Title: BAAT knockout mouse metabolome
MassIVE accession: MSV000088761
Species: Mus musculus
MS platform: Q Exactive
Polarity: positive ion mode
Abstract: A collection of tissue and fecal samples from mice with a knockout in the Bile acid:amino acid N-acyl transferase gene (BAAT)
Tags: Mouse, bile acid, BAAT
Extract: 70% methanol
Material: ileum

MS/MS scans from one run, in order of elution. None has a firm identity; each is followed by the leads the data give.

spec = Spectrum(spectrum_id="F1", rt_sec=74, precursor_mz=401.0604, charge_state="1+", MZ=np.array([98.9841, 155.0103, 229.0468, 247.0571, 57.0337, 211.0366, 173.0208, 70.0651, 234.9764, 291.0021]), intensity=np.array([100, 90, 20, 11, 10, 9, 9, 7, 7, 5]), ann=["H4O4P+", "C3H8O5P+", "C6H14O7P+", "C6H16O8P+", "C3H5O+", "C6H12O6P+", "C3H10O6P+", "", "C3H9O8P2+", "C6H13O9P2+"])
-> Tentatively bis(glycerophospho)glycerol, O=P(O)(OCC(O)CO)OCC(O)COP(=O)(O)OCC(O)CO (C9H22O13P2, [M+H]+).
Chance of each structure for C9H22O13P2 [M+H]+: 0.63 bis(glycerophospho)glycerol, O=P(O)(OCC(O)CO)OCC(O)COP(=O)(O)OCC(O)CO; 0.08 O=P(O)(OCC(O)CO)OP(=O)(OCC(O)CO)OCC(O)CO; 0.29 not listed

spec = Spectrum(spectrum_id="F2", rt_sec=75, precursor_mz=310.0591, MZ=np.array([70.0651, 213.1231, 292.0481, 98.0600, 116.0705, 126.0549, 144.0114, 190.0167, 188.0012, 132.0113]), intensity=np.array([100, 46, 21, 16, 15, 10, 9, 9, 9, 9]), ann=["C4H8N+", "", "C10H14NO7S+ loss of H2O", "C5H8NO+", "C5H10NO2+", "C6H8NO2+", "C5H6NO2S+", "C6H8NO4S+", "C6H6NO4S+", "C4H6NO2S+"])
-> Likely formula C10H15NO8S ([M+H]+, ion C10H16NO8S+). A better scan would help confirm this.

spec = Spectrum(spectrum_id="F3", rt_sec=75, precursor_mz=314.1708, charge_state="1+", MZ=np.array([70.0651, 199.1076, 116.0706, 171.1129, 217.1181, 314.1716, 74.0599]), intensity=np.array([100, 30, 25, 20, 6, 5, 5]), ann=["C4H8N+", "C9H15N2O3+", "C5H10NO2+", "C8H15N2O2+", "C9H17N2O4+ loss of C5H7NO", "precursor", "C3H8NO+"])
-> [M+H]+ of C14H23N3O5; probably Thr-Pro-Pro, CC(O)C(N)C(=O)N1CCCC1C(=O)N1CCCC1C(=O)O or a near isomer.
Chance of each structure for C14H23N3O5 [M+H]+: 0.76 Thr-Pro-Pro, CC(O)C(N)C(=O)N1CCCC1C(=O)N1CCCC1C(=O)O; 0.24 not listed

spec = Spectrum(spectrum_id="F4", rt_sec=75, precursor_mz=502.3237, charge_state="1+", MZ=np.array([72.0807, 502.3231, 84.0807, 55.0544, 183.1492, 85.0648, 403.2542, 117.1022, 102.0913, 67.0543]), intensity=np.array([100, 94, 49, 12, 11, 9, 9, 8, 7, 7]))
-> Ranked ion formulas (unconfirmed): C23H44N5O7+ 0.10. By mass alone: 117.1022 C5H13N2O+, 102.0913 C5H12NO+, 85.0648 C5H9O+, 84.0807 C5H10N+, 72.0807 C4H10N+, 67.0543 C5H7+, 55.0544 C4H7+. Possible markers: 84.0807 (lysine or pipecolate immonium).

spec = Spectrum(spectrum_id="F5", rt_sec=76, precursor_mz=310.1762, charge_state="1+", MZ=np.array([70.0651, 213.1232, 310.1758, 292.0480, 116.0705, 98.0600, 126.0549, 190.0166, 144.0114, 188.0010]), intensity=np.array([100, 49, 34, 20, 17, 14, 11, 10, 10, 9]), ann=["C4H8N+", "C10H17N2O3+ loss of C5H7NO", "precursor", "", "C5H10NO2+", "C5H8NO+", "C6H8NO2+", "", "", ""])
-> [M+H]+ of C15H23N3O4; probably Pro-Pro-Pro, O=C(O)C1CCCN1C(=O)C1CCCN1C(=O)C1CCCN1 or a near isomer.
Chance of each structure for C15H23N3O4 [M+H]+: 0.76 Pro-Pro-Pro, O=C(O)C1CCCN1C(=O)C1CCCN1C(=O)C1CCCN1; 0.24 not listed

spec = Spectrum(spectrum_id="F6", rt_sec=76, precursor_mz=376.1716, charge_state="1+", MZ=np.array([86.0963, 243.1338, 84.0443, 215.1388, 70.0651, 72.0807, 134.0446, 245.0770, 102.0548, 263.0878]), intensity=np.array([100, 26, 22, 20, 19, 14, 13, 13, 11, 10]), ann=["C5H12N+", "C11H19N2O4+", "C4H6NO+", "C10H19N2O3+", "C4H8N+", "C4H10N+", "C4H8NO4+", "C9H13N2O6+", "C4H8NO2+", "C9H15N2O7+"])
-> Tentatively Ile-Glu-Asp, CCC(C)C(N)C(=O)NC(CCC(=O)O)C(=O)NC(CC(=O)O)C(=O)O or a related isomer (C15H25N3O8, [M+H]+).
Chance of each structure for C15H25N3O8 [M+H]+: 0.33 Ile-Glu-Asp, CCC(C)C(N)C(=O)NC(CCC(=O)O)C(=O)NC(CC(=O)O)C(=O)O; 0.05 Leu-Glu-Asp, CC(C)CC(N)C(=O)NC(CCC(=O)O)C(=O)NC(CC(=O)O)C(=O)O; 0.62 not listed

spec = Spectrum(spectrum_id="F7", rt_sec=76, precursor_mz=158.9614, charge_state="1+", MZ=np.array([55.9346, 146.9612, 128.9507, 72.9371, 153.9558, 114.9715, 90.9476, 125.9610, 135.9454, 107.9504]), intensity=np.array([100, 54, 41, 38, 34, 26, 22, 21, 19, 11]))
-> Likely inorganic or metal-containing ion.

spec = Spectrum(spectrum_id="F8", rt_sec=76, precursor_mz=292.0485, MZ=np.array([292.0484, 188.0010, 132.0114, 129.9958, 190.0169, 144.0111, 120.0113, 86.0059, 160.0061, 172.0061]), intensity=np.array([100, 78, 70, 61, 55, 44, 32, 29, 25, 24]), ann=["precursor", "C6H6NO4S+", "C4H6NO2S+", "C4H4NO2S+", "C6H8NO4S+", "C5H6NO2S+", "C3H6NO2S+", "C3H4NS+", "C5H6NO3S+", "C6H6NO3S+"])
-> Best ion formula, uncertain: C10H14NO7S+.

spec = Spectrum(spectrum_id="F9", rt_sec=77, precursor_mz=342.1658, charge_state="1+", MZ=np.array([70.0651, 227.1024, 199.1078, 116.0706, 342.1655, 84.0442]), intensity=np.array([100, 41, 21, 15, 8, 4]), ann=["C4H8N+", "C10H15N2O4+", "C9H15N2O3+", "C5H10NO2+", "precursor", ""])
-> [M+H]+ of C15H23N3O6; probably Pro-Glu-Pro, O=C(O)CCC(NC(=O)C1CCCN1)C(=O)N1CCCC1C(=O)O or a near isomer.
Chance of each structure for C15H23N3O6 [M+H]+: 0.72 Pro-Glu-Pro, O=C(O)CCC(NC(=O)C1CCCN1)C(=O)N1CCCC1C(=O)O; 0.28 not listed

spec = Spectrum(spectrum_id="F10", rt_sec=77, precursor_mz=284.1604, charge_state="1+", MZ=np.array([70.0651, 116.0705, 169.0970, 141.1022, 187.1078, 284.1599]), intensity=np.array([100, 38, 34, 28, 10, 7]), ann=["C4H8N+", "C5H10NO2+", "C8H13N2O2+", "C7H13N2O+", "C8H15N2O3+ loss of C5H7NO", "precursor"])
-> [M+H]+ of C13H21N3O4; probably Pro-Ala-Pro, CC(NC(=O)C1CCCN1)C(=O)N1CCCC1C(=O)O or a near isomer.
Chance of each structure for C13H21N3O4 [M+H]+: 0.73 Pro-Ala-Pro, CC(NC(=O)C1CCCN1)C(=O)N1CCCC1C(=O)O; 0.04 Ala-Pro-Pro, CC(N)C(=O)N1CCCC1C(=O)N1CCCC1C(=O)O; 0.23 not listed

spec = Spectrum(spectrum_id="F11", rt_sec=77, precursor_mz=401.0606, charge_state="1+", MZ=np.array([98.9841, 155.0103, 229.0469, 247.0575, 173.0209, 211.0367, 57.0336, 234.9764, 291.0026, 136.9997]), intensity=np.array([100, 93, 21, 11, 9, 9, 9, 6, 6, 4]), ann=["H4O4P+", "C3H8O5P+", "C6H14O7P+", "C6H16O8P+", "C3H10O6P+", "C6H12O6P+", "C3H5O+", "C3H9O8P2+", "C6H13O9P2+", ""])
-> Tentatively bis(glycerophospho)glycerol, O=P(O)(OCC(O)CO)OCC(O)COP(=O)(O)OCC(O)CO (C9H22O13P2, [M+H]+). Likely class: Organic phosphoric acids and derivatives.
Chance of each structure for C9H22O13P2 [M+H]+: 0.63 bis(glycerophospho)glycerol, O=P(O)(OCC(O)CO)OCC(O)COP(=O)(O)OCC(O)CO; 0.08 O=P(O)(OCC(O)CO)OP(=O)(OCC(O)CO)OCC(O)CO; 0.29 not listed

spec = Spectrum(spectrum_id="F12", rt_sec=78, precursor_mz=389.2030, charge_state="1+", MZ=np.array([86.0963, 84.0443, 147.0764, 130.0498, 72.0806, 84.0808, 70.0651, 102.0547, 129.1019, 242.1499]), intensity=np.array([100, 97, 78, 62, 58, 42, 39, 26, 23, 20]), ann=["C5H12N+", "C4H6NO+", "C5H11N2O3+", "C5H8NO3+", "C4H10N+", "C5H10N+", "C4H8N+", "C4H8NO2+", "C6H13N2O+", "C11H20N3O3+"])
-> Tentatively Leu-Glu-Gln, CC(C)CC(N)C(=O)NC(CCC(=O)O)C(=O)NC(CCC(N)=O)C(=O)O or a related isomer (C16H28N4O7, [M+H]+).
Chance of each structure for C16H28N4O7 [M+H]+: 0.07 Leu-Glu-Gln, CC(C)CC(N)C(=O)NC(CCC(=O)O)C(=O)NC(CCC(N)=O)C(=O)O; 0.03 Glu-Ile-Gln, CCC(C)C(NC(=O)C(N)CCC(=O)O)C(=O)NC(CCC(N)=O)C(=O)O; 0.90 not listed

spec = Spectrum(spectrum_id="F13", rt_sec=78, precursor_mz=310.0591, MZ=np.array([70.0651, 213.1231, 292.0482, 116.0705, 98.0599, 126.0549, 144.0113, 190.0167, 132.0113, 188.0011]), intensity=np.array([100, 46, 19, 16, 14, 12, 10, 10, 10, 8]), ann=["C4H8N+", "", "C10H14NO7S+ loss of H2O", "C5H10NO2+", "C5H8NO+", "C6H8NO2+", "C5H6NO2S+", "C6H8NO4S+", "C4H6NO2S+", "C6H6NO4S+"])
-> Likely formula C10H15NO8S ([M+H]+, ion C10H16NO8S+). A better scan would help confirm this.

spec = Spectrum(spectrum_id="F14", rt_sec=79, precursor_mz=310.1765, charge_state="1+", MZ=np.array([70.0651, 213.1232, 310.1758, 292.0481, 116.0705, 98.0600, 126.0549, 188.0011, 190.0168, 72.0807]), intensity=np.array([100, 46, 32, 18, 17, 15, 11, 10, 10, 9]), ann=["C4H8N+", "C10H17N2O3+ loss of C5H7NO", "precursor", "", "C5H10NO2+", "C5H8NO+", "C6H8NO2+", "", "", "C4H10N+"])
-> [M+H]+ of C15H23N3O4; probably Pro-Pro-Pro, O=C(O)C1CCCN1C(=O)C1CCCN1C(=O)C1CCCN1 or a near isomer.
Chance of each structure for C15H23N3O4 [M+H]+: 0.76 Pro-Pro-Pro, O=C(O)C1CCCN1C(=O)C1CCCN1C(=O)C1CCCN1; 0.24 not listed

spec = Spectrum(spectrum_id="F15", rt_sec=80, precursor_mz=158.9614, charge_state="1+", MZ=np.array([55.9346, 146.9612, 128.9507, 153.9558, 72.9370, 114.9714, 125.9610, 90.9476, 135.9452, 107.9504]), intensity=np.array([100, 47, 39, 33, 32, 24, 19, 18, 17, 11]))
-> Likely inorganic or metal-containing ion.

spec = Spectrum(spectrum_id="F16", rt_sec=80, precursor_mz=342.1656, charge_state="1+", MZ=np.array([70.0651, 227.1023, 199.1076, 116.0705, 342.1655, 84.0443]), intensity=np.array([100, 37, 20, 17, 6, 4]), ann=["C4H8N+", "C10H15N2O4+", "C9H15N2O3+", "C5H10NO2+", "precursor", "C4H6NO+"])
-> [M+H]+ of C15H23N3O6; probably Pro-Glu-Pro, O=C(O)CCC(NC(=O)C1CCCN1)C(=O)N1CCCC1C(=O)O or a near isomer. Likely class: Polypeptides.
Chance of each structure for C15H23N3O6 [M+H]+: 0.72 Pro-Glu-Pro, O=C(O)CCC(NC(=O)C1CCCN1)C(=O)N1CCCC1C(=O)O; 0.28 not listed

spec = Spectrum(spectrum_id="F17", rt_sec=81, precursor_mz=401.0605, charge_state="1+", MZ=np.array([98.9841, 155.0103, 229.0469, 247.0573, 211.0363, 173.0207, 57.0337, 234.9765, 291.0037, 136.9998]), intensity=np.array([100, 98, 23, 11, 10, 10, 9, 7, 4, 4]), ann=["H4O4P+", "C3H8O5P+", "C6H14O7P+", "C6H16O8P+", "C6H12O6P+", "C3H10O6P+", "C3H5O+", "C3H9O8P2+", "C6H13O9P2+", ""])
-> Tentatively bis(glycerophospho)glycerol, O=P(O)(OCC(O)CO)OCC(O)COP(=O)(O)OCC(O)CO (C9H22O13P2, [M+H]+).
Chance of each structure for C9H22O13P2 [M+H]+: 0.63 bis(glycerophospho)glycerol, O=P(O)(OCC(O)CO)OCC(O)COP(=O)(O)OCC(O)CO; 0.08 O=P(O)(OCC(O)CO)OP(=O)(OCC(O)CO)OCC(O)CO; 0.29 not listed

spec = Spectrum(spectrum_id="F18", rt_sec=81, precursor_mz=271.0746, MZ=np.array([152.0705, 271.0743, 134.0600, 176.0942, 219.0761, 150.0551, 175.0868, 227.0846, 149.0704, 237.0873]), intensity=np.array([100, 61, 49, 29, 21, 21, 17, 16, 16, 11]), ann=["C8H10NO2+", "precursor", "C8H8NO+", "C10H12N2O+•", "C11H11N2O3+ loss of H4OS", "C8H8NO2+", "C10H11N2O+ loss of CH4O3S", "C10H15N2O2S+ loss of CO2", "C8H9N2O+", "C11H13N2O4+ loss of H2S"])
-> Tentatively Cc1ncc(CO)c(C2NC(C(=O)O)CS2)c1O (C11H14N2O4S, [M+H]+).
Chance of each structure for C11H14N2O4S [M+H]+: 0.55 Cc1ncc(CO)c(C2NC(C(=O)O)CS2)c1O; 0.07 Cc1ncc(CO)c(C=NC(CS)C(=O)O)c1O (in silico); 0.38 not listed

spec = Spectrum(spectrum_id="F19", rt_sec=82, precursor_mz=247.1287, MZ=np.array([72.0807, 84.0443, 118.0862, 247.1284, 184.0967, 98.9841, 130.0497, 230.1019, 55.0545, 156.1018]), intensity=np.array([100, 68, 51, 18, 16, 12, 11, 10, 6, 4]), ann=["C4H10N+ valine immonium", "C4H6NO+", "C5H12NO2+ (*NC(C(=O)O)C(C)C)", "precursor", "C9H14NO3+ loss of CH5NO2", "", "C5H8NO3+ (*C(=O)CCC(N)C(=O)O)", "C10H16NO5+ loss of NH3", "C4H7+", "C8H14NO2+ loss of C2H5NO3"])
-> Likely gamma-glutamylvaline, CC(C)C(NC(=O)CCC(N)C(=O)O)C(=O)O (C10H18N2O5, [M+H]+). Likely class: Carboxylic acids and derivatives.
Chance of each structure for C10H18N2O5 [M+H]+: 0.71 gamma-glutamylvaline, CC(C)C(NC(=O)CCC(N)C(=O)O)C(=O)O; 0.04 2-amino-5-[[(1S)-1-carboxybutyl]amino]-5-oxopentanoic acid, CCCC(NC(=O)CCC(N)C(=O)O)C(=O)O; 0.25 not listed

spec = Spectrum(spectrum_id="F20", rt_sec=82, precursor_mz=310.0591, MZ=np.array([70.0651, 213.1232, 292.0481, 116.0705, 98.0600, 126.0549, 190.0169, 188.0012, 144.0112, 195.1125]), intensity=np.array([100, 46, 20, 19, 14, 12, 9, 8, 8, 8]), ann=["C4H8N+", "", "C10H14NO7S+ loss of H2O", "C5H10NO2+", "C5H8NO+", "C6H8NO2+", "C6H8NO4S+", "C6H6NO4S+", "C5H6NO2S+", ""])
-> Likely formula C10H15NO8S ([M+H]+, ion C10H16NO8S+). A better scan would help confirm this.

spec = Spectrum(spectrum_id="F21", rt_sec=83, precursor_mz=310.1763, MZ=np.array([70.0651, 213.1231, 310.1755, 116.0705, 292.0484, 98.0600, 126.0547, 190.0171, 195.1128, 188.0013]), intensity=np.array([100, 43, 30, 16, 15, 11, 9, 8, 8, 7]), ann=["C4H8N+", "C10H17N2O3+ loss of C5H7NO", "precursor", "C5H10NO2+", "", "C5H8NO+", "C6H8NO2+", "", "C10H15N2O2+", ""])
-> [M+H]+ of C15H23N3O4; probably Pro-Pro-Pro, O=C(O)C1CCCN1C(=O)C1CCCN1C(=O)C1CCCN1 or a near isomer.
Chance of each structure for C15H23N3O4 [M+H]+: 0.76 Pro-Pro-Pro, O=C(O)C1CCCN1C(=O)C1CCCN1C(=O)C1CCCN1; 0.24 not listed

spec = Spectrum(spectrum_id="F22", rt_sec=83, precursor_mz=502.3235, charge_state="1+", MZ=np.array([502.3226, 72.0807, 84.0807, 81.0334, 70.0651, 86.0963, 120.0807, 55.0544, 403.2546, 85.0647]), intensity=np.array([100, 93, 55, 54, 28, 20, 18, 11, 9, 9]), ann=["precursor", "C4H10N+", "C5H10N+", "C5H5O+", "C4H8N+", "C5H12N+", "C8H10N+", "C4H7+", "C18H35N4O6+ loss of C5H9NO", "C5H9O+"])
-> Best ion formula, uncertain: C23H44N5O7+. This spectrum alone may not be enough to confirm it.

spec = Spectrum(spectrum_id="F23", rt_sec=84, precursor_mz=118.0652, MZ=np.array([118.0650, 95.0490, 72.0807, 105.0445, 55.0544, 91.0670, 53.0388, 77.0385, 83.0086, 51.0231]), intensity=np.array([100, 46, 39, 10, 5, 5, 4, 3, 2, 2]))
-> Ion formula C8H8N+; adduct and structure open.

spec = Spectrum(spectrum_id="F24", rt_sec=84, precursor_mz=342.1653, charge_state="1+", MZ=np.array([70.0651, 227.1024, 199.1075, 116.0705, 110.0712, 342.1641, 84.0442]), intensity=np.array([100, 39, 19, 16, 14, 8, 5]), ann=["C4H8N+", "C10H15N2O4+", "C9H15N2O3+", "C5H10NO2+", "C5H8N3+", "precursor", "C4H6NO+"])
-> [M+H]+ of C15H23N3O6; probably Pro-Glu-Pro, O=C(O)CCC(NC(=O)C1CCCN1)C(=O)N1CCCC1C(=O)O or a near isomer.
Chance of each structure for C15H23N3O6 [M+H]+: 0.73 Pro-Glu-Pro, O=C(O)CCC(NC(=O)C1CCCN1)C(=O)N1CCCC1C(=O)O; 0.27 not listed

spec = Spectrum(spectrum_id="F25", rt_sec=85, precursor_mz=401.0601, charge_state="1+", MZ=np.array([98.9841, 155.0102, 229.0468, 57.0337, 211.0363, 247.0572, 173.0206, 234.9763, 291.0032, 136.9998]), intensity=np.array([100, 88, 16, 10, 9, 8, 8, 7, 4, 4]), ann=["H4O4P+", "C3H8O5P+", "C6H14O7P+", "C3H5O+", "C6H12O6P+", "C6H16O8P+", "C3H10O6P+", "C3H9O8P2+", "C6H13O9P2+", ""])
-> Tentatively bis(glycerophospho)glycerol, O=P(O)(OCC(O)CO)OCC(O)COP(=O)(O)OCC(O)CO (C9H22O13P2, [M+H]+).
Chance of each structure for C9H22O13P2 [M+H]+: 0.63 bis(glycerophospho)glycerol, O=P(O)(OCC(O)CO)OCC(O)COP(=O)(O)OCC(O)CO; 0.08 O=P(O)(OCC(O)CO)OP(=O)(OCC(O)CO)OCC(O)CO; 0.29 not listed

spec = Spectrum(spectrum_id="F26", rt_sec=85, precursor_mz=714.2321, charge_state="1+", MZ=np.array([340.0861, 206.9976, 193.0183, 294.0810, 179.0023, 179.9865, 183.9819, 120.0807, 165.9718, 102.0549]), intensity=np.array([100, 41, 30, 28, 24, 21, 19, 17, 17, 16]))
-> By mass alone: 120.0807 C8H10N+, 102.0549 C4H8NO2+. Possible markers: 120.0807 (phenylalanine immonium).

spec = Spectrum(spectrum_id="F27", rt_sec=85, precursor_mz=247.1285, charge_state="1+", MZ=np.array([72.0807, 84.0443, 118.0862, 184.0968, 247.1284, 230.1021, 130.0498, 98.9841, 55.0544, 156.1021]), intensity=np.array([100, 64, 61, 23, 21, 12, 11, 8, 6, 4]), ann=["C4H10N+ valine immonium", "C4H6NO+", "C5H12NO2+ (*NC(C(=O)O)C(C)C)", "C9H14NO3+ loss of CH5NO2", "precursor", "C10H16NO5+ loss of NH3", "C5H8NO3+ (*C(=O)CCC(N)C(=O)O)", "", "C4H7+", "C8H14NO2+ loss of C2H5NO3"])
-> Likely gamma-glutamylvaline, CC(C)C(NC(=O)CCC(N)C(=O)O)C(=O)O (C10H18N2O5, [M+H]+).
Chance of each structure for C10H18N2O5 [M+H]+: 0.71 gamma-glutamylvaline, CC(C)C(NC(=O)CCC(N)C(=O)O)C(=O)O; 0.04 2-amino-5-[[(1S)-1-carboxybutyl]amino]-5-oxopentanoic acid, CCCC(NC(=O)CCC(N)C(=O)O)C(=O)O; 0.25 not listed

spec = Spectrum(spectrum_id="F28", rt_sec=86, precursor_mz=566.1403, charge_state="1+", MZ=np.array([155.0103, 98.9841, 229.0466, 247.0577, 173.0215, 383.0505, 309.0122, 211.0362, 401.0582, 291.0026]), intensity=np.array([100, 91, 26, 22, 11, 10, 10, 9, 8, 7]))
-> Unassigned.

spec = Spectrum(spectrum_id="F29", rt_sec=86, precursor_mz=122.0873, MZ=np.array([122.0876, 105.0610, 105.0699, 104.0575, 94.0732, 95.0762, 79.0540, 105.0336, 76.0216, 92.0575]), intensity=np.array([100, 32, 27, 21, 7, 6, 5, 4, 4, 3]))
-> Losses from the precursor: NH3 to 105.0610, HCN to 95.0762.

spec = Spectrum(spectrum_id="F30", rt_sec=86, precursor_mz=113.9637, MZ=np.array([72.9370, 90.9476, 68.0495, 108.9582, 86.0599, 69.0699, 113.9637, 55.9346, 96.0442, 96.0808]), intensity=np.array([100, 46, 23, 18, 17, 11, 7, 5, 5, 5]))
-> Reads as iron adduct ion (FeC2H4NO+).

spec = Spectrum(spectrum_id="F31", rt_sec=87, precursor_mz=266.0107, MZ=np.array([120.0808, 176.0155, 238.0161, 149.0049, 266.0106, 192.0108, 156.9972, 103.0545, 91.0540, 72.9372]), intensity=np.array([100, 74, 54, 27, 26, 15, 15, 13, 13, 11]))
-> Reads as iron adduct ion (FeC10H12NO4+).

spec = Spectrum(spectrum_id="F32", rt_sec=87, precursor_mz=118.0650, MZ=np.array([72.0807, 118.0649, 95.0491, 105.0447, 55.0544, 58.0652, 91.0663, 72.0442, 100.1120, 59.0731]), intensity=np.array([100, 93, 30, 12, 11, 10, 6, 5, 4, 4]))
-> Ion formula C8H8N+; adduct and structure open.

spec = Spectrum(spectrum_id="F33", rt_sec=88, precursor_mz=310.0588, MZ=np.array([70.0651, 213.1232, 292.0479, 98.0600, 188.0008, 144.0116, 190.0164, 116.0705, 126.0550, 132.0117]), intensity=np.array([100, 44, 30, 14, 14, 14, 13, 13, 12, 12]), ann=["C4H8N+", "", "C10H14NO7S+ loss of H2O", "C5H8NO+", "C6H6NO4S+", "C5H6NO2S+", "C6H8NO4S+", "C5H10NO2+", "C6H8NO2+", "C4H6NO2S+"])
-> Likely formula C10H15NO8S ([M+H]+, ion C10H16NO8S+). A better scan would help confirm this.

spec = Spectrum(spectrum_id="F34", rt_sec=89, precursor_mz=401.0603, charge_state="1+", MZ=np.array([98.9841, 155.0103, 229.0469, 247.0571, 57.0336, 173.0210, 211.0365, 234.9762, 291.0024, 136.9997]), intensity=np.array([100, 94, 19, 10, 10, 9, 9, 7, 5, 3]), ann=["H4O4P+", "C3H8O5P+", "C6H14O7P+", "C6H16O8P+", "C3H5O+", "C3H10O6P+", "C6H12O6P+", "C3H9O8P2+", "C6H13O9P2+", ""])
-> Tentatively bis(glycerophospho)glycerol, O=P(O)(OCC(O)CO)OCC(O)COP(=O)(O)OCC(O)CO (C9H22O13P2, [M+H]+).
Chance of each structure for C9H22O13P2 [M+H]+: 0.63 bis(glycerophospho)glycerol, O=P(O)(OCC(O)CO)OCC(O)COP(=O)(O)OCC(O)CO; 0.08 O=P(O)(OCC(O)CO)OP(=O)(OCC(O)CO)OCC(O)CO; 0.29 not listed
